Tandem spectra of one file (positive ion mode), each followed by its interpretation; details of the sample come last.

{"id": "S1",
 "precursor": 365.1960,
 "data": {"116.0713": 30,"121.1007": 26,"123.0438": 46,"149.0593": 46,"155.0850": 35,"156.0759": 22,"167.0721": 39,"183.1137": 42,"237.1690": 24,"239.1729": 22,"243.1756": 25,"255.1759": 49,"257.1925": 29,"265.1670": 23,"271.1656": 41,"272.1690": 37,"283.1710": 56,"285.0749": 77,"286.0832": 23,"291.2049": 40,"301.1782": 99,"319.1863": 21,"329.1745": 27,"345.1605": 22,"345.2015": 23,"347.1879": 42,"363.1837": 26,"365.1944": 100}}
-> C20H29O6+; most likely C20H28O6 as [M+H]+. No structure assigned. Retention time: 2.8 min.

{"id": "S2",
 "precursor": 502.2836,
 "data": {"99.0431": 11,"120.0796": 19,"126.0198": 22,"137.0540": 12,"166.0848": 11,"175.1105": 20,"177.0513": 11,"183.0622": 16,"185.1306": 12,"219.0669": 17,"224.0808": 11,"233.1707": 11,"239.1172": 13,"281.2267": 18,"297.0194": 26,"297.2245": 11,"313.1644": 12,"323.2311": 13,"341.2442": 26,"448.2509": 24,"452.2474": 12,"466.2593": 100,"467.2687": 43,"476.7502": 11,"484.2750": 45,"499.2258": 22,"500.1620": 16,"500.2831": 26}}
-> Best ion formula, uncertain: C25H44NO7S+. Retention time: 3.1 min.

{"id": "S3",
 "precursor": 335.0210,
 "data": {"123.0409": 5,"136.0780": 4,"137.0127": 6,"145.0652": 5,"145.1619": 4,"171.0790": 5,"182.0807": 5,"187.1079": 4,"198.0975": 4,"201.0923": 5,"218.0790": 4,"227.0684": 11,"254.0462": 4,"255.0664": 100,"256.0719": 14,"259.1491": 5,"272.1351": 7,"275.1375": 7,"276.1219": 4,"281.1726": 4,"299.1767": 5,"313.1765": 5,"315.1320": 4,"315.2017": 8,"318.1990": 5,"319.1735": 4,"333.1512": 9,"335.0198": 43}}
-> Best ion formula, uncertain: C15H11O7S+. This scan alone may not settle the call. Retention time: 2.8 min.

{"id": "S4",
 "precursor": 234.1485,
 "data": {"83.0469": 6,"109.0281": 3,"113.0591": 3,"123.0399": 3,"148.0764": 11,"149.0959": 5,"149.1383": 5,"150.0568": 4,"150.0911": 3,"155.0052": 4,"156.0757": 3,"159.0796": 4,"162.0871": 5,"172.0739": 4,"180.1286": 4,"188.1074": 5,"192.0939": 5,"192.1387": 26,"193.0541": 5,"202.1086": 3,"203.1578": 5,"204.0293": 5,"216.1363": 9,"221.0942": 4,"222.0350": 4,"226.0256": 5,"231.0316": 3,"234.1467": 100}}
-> Losses from the precursor: C2H2O to 192.1387, C2H6O to 188.1074. Low-mass fragments fit 150.0911 C9H12NO+, 149.0959 C10H13O+, 109.0281 C6H5O2+. Retention time: 2.9 min.

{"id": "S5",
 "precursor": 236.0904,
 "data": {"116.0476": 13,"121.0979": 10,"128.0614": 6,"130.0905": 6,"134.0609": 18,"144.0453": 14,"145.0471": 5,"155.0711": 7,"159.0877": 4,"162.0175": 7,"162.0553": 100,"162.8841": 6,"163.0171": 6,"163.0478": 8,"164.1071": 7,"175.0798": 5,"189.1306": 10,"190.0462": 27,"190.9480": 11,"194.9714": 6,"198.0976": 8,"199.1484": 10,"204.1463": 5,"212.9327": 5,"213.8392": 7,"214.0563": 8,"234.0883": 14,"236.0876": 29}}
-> Ion formula C12H14NO4+; adduct and structure open. This scan alone may not settle the call. Retention time: 2.8 min.

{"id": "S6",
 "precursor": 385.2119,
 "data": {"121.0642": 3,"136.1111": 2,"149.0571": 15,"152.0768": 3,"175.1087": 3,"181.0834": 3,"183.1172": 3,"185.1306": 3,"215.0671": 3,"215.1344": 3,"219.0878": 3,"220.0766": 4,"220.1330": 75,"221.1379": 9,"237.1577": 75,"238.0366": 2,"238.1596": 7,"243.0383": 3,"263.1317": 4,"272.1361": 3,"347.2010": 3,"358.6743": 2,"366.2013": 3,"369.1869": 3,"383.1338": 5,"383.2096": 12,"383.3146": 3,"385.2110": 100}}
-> Best ion formula, uncertain: C22H29N2O4+. This scan alone may not settle the call. Retention time: 3.0 min.

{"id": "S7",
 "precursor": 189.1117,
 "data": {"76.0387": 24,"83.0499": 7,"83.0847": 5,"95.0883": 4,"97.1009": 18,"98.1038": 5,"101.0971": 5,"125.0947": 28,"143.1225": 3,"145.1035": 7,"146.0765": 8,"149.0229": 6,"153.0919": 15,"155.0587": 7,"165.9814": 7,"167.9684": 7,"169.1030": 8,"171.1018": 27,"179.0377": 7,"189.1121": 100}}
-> C9H17O4+; most likely C9H16O4 as [M+H]+. No structure assigned. Retention time: 2.8 min.

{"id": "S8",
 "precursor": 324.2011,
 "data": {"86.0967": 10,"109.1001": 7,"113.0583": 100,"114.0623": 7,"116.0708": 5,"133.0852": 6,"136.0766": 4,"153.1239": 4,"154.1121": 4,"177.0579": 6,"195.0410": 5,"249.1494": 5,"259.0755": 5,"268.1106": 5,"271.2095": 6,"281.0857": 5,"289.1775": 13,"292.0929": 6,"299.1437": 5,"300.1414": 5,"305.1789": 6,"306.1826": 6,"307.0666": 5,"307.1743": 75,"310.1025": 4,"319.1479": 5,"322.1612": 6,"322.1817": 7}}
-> Losses from the precursor: NH3 to 307.1743. Low-mass fragments fit 116.0708 C5H10NO2+, 86.0967 C5H12N+. Retention time: 2.9 min.

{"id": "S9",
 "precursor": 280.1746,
 "data": {"85.0271": 5,"113.0591": [100, "C6H9O2+"],"132.0835": 4,"137.0484": 8,"155.1080": 5,"156.9884": 4,"164.1027": 5,"177.0564": 5,"179.0401": 5,"184.0750": 5,"184.0959": [5, "C9H14NO3+ (C3H12O3 lost)"],"188.1779": 8,"193.0431": 7,"202.0768": 5,"217.0850": 7,"226.1276": [7, "C8H20NO6+ (C4H6 lost)"],"227.0696": 6,"233.0699": 5,"233.1227": 11,"236.1635": 5,"245.2285": 5,"249.2198": 5,"260.0786": 6,"261.2358": 10,"263.1463": 38,"264.1432": [10, "C11H22NO6+ (CH4 lost)"],"269.0381": 7,"276.1181": 6}}
-> Best ion formula, uncertain: C12H26NO6+. Another ion of the same compound would help confirm this. Estimated probability 0.77. Retention time: 2.7 min.

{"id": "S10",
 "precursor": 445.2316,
 "data": {"86.0963": 2,"106.0385": 2,"116.0705": 2,"120.0796": 2,"122.0347": 2,"137.0594": [49, "C8H9O2+"],"138.0632": 4,"179.0710": [10, "C10H11O3+"],"181.0592": 2,"189.1045": 2,"229.1524": 2,"249.1575": 3,"250.1422": 74,"251.1484": 16,"261.1584": 2,"267.1705": [57, "C14H23N2O3+"],"268.1727": 10,"269.1720": 2,"314.1448": 2,"317.0759": 2,"331.0800": 2,"347.1942": 2,"377.1512": 2,"427.1436": 2,"435.2374": 2,"443.1762": 4,"443.2695": 2,"445.2321": [100, "precursor"]}}
-> Ion formula C24H33N2O6+; adduct and structure open. Class: Phenols. Estimated probability 0.98. Retention time: 3.0 min.

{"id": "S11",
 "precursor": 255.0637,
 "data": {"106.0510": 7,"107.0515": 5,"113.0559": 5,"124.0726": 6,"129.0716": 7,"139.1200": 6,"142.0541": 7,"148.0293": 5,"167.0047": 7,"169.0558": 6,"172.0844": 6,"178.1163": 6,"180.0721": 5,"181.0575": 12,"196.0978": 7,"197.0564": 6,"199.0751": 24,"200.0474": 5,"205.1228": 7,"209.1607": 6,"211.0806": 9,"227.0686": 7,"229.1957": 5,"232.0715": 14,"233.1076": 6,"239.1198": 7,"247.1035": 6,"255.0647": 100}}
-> Best ion formula, uncertain: C15H11O4+. This scan alone may not settle the call. Retention time: 2.7 min.

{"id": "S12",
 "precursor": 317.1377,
 "data": {"84.0832": 5,"105.0686": 4,"107.0474": 31,"117.0698": [6, "C9H9+"],"121.1037": 4,"133.0638": [64, "C9H9O+"],"134.0666": 14,"140.1073": 4,"145.0407": 4,"145.0666": 26,"147.0526": 5,"149.0593": [4, "C9H9O2+"],"161.0584": 46,"175.0661": 6,"179.0685": 16,"186.1289": 4,"187.0747": [12, "C12H11O2+"],"205.0846": 18,"221.0960": [7, "C16H13O+ (C2H8O4 lost)"],"226.0621": [11, "C14H10O3+•"],"230.0520": 4,"239.1031": 25,"263.1057": [11, "C18H15O2+ (3 H2O lost)"],"281.1174": [100, "C18H17O3+ (2 H2O lost)"],"282.1193": 18,"283.0963": 4,"288.2050": 5,"299.1273": [5, "C18H19O4+ (H2O lost)"]}}
-> Best ion formula, uncertain: C18H21O5+. Another ion of the same compound would help confirm this. Estimated probability 0.90. Retention time: 2.8 min.

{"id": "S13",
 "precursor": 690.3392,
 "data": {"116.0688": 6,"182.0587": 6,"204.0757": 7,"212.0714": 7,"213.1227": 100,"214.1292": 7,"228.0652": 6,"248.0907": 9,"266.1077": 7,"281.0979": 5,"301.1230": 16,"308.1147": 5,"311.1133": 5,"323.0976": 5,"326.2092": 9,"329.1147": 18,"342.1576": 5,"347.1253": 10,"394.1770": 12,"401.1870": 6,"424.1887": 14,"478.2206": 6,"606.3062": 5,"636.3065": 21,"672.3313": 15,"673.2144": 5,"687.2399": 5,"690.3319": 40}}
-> Losses from the precursor: 3 H2O to 636.3065. Retention time: 2.8 min.

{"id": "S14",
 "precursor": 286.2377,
 "data": {"84.0780": 2,"95.0620": 2,"95.0833": 3,"103.0767": 2,"107.0787": 3,"110.0717": 3,"116.0648": 2,"121.0613": 2,"125.0264": 3,"136.1227": 2,"157.0105": 2,"169.0658": 3,"174.9866": 2,"200.1070": 4,"216.0860": 2,"230.0423": 2,"245.0565": 2,"245.1554": 2,"250.2193": 5,"254.0827": 2,"258.0775": 2,"259.7988": 2,"261.0469": 3,"268.2262": [26, "C16H30NO2+ (H2O lost)"],"269.2296": 4,"277.0889": 2,"284.2611": 3,"286.2375": [100, "precursor"]}}
-> Best ion formula, uncertain: C16H32NO3+. Estimated probability 0.83. Retention time: 3.0 min.

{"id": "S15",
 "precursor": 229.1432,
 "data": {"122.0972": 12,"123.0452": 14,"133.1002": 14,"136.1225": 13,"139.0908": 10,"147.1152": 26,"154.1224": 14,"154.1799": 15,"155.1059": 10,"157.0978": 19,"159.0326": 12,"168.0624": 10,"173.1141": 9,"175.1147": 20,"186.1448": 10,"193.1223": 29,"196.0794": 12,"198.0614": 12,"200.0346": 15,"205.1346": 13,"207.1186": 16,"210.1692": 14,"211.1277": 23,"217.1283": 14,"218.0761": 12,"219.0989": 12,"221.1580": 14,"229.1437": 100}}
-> Best ion formula, uncertain: C12H21O4+. Much of the strong signal is not assigned to this ion. Retention time: 3.0 min.

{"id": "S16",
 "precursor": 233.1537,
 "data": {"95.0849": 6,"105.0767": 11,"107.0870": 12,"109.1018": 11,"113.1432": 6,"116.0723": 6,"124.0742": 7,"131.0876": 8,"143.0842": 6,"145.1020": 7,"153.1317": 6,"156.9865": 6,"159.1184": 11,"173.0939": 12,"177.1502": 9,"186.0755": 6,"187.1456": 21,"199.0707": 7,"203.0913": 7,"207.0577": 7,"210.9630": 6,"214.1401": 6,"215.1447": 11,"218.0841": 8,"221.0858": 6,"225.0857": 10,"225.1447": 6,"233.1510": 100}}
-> Low-mass fragments fit 95.0849 C7H11+. Retention time: 2.9 min.

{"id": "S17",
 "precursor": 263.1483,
 "data": {"89.0621": 6,"90.0630": 5,"91.0480": 4,"113.0294": 9,"113.0591": [100, "C6H9O2+"],"114.0478": 5,"114.0644": 27,"119.0862": [7, "C9H11+"],"133.0543": 6,"136.0819": 4,"148.0465": 5,"159.1145": 5,"165.9989": 7,"188.0690": 5,"189.1126": [9, "C9H17O4+ (C3H6O2 lost)"],"202.0886": 7,"205.1098": 4,"216.1078": 9,"227.1164": 5,"240.1266": 10,"241.0405": 5,"245.0455": 4,"249.0209": 5,"251.0867": 10,"252.0881": 6,"253.1320": 7,"254.0992": 6,"261.0847": 6}}
-> Best ion formula, uncertain: C12H23O6+. Estimated probability 0.88. Retention time: 2.7 min.

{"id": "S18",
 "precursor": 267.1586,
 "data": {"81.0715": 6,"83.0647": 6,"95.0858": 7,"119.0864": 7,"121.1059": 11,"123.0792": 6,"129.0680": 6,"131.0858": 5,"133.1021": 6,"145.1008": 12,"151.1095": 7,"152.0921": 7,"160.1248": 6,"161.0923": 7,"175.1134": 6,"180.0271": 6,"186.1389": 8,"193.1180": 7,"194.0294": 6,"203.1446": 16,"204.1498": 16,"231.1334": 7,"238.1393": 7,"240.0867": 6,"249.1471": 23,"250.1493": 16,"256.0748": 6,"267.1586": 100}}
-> Ion formula C15H23O4+; adduct and structure open. Retention time: 3.1 min.

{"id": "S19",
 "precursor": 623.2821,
 "data": {"116.0730": 19,"136.0751": [70, "C8H10NO+"],"146.0609": 31,"159.0896": 22,"170.0612": 15,"188.0706": [100, "C11H10NO2+"],"189.0766": 16,"205.0957": [83, "C9H11N5O+•"],"222.0964": [15, "C8H16NO6+"],"236.1034": [16, "C11H14N3O3+"],"245.0826": 17,"273.1227": [62, "C15H17N2O3+"],"301.1183": 34,"302.1216": 14,"306.1422": 38,"318.1421": 33,"374.1761": [17, "C24H24NO3+"],"402.1694": [30, "C25H24NO4+"],"419.1954": [44, "C25H27N2O4+"],"494.1596": [15, "C28H22N4O5+•"],"540.0123": 15,"577.2806": 18,"588.2485": 29,"606.2518": 85,"607.2639": [32, "C31H37N5O8+•"],"620.2144": 16,"620.2531": 19,"621.2684": 18}}
-> Best ion formula, uncertain: C31H39N6O8+. Estimated probability 0.51. Retention time: 2.7 min.

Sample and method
Organism or sample type: Mus musculus
MS platform: maXis
Sample metadata: material: feces; treatment: poly I:C, Streptococcus
Project: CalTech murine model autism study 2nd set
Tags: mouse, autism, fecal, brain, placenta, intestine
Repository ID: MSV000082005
